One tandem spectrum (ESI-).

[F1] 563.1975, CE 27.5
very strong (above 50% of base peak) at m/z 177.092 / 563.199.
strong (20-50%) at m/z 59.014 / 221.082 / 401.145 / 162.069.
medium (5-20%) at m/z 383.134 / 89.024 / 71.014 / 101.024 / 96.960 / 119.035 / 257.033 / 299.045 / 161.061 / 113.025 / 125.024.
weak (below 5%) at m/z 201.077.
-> Ion formula probably C24H35O15-. (p = 0.84).
Peak assignments: 59.014 C2H3O2-; 71.014 C3H3O2-; 89.024 C3H5O3-; 101.024 C4H5O3-; 113.025 C5H5O3-; 119.035 C4H7O4-; 125.024 C6H5O3-; 161.061 C10H9O2-; 162.069 C10H10O2-•; 177.092 C11H13O2-; 201.077 C9H13O5-; 221.082 C12H13O4-; 383.134 C18H23O9-; 401.145 C18H25O10-; 563.199 C24H35O15- (precursor)

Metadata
Source given for the study: Ardisia japonica
MS platform: Q Exactive
Project: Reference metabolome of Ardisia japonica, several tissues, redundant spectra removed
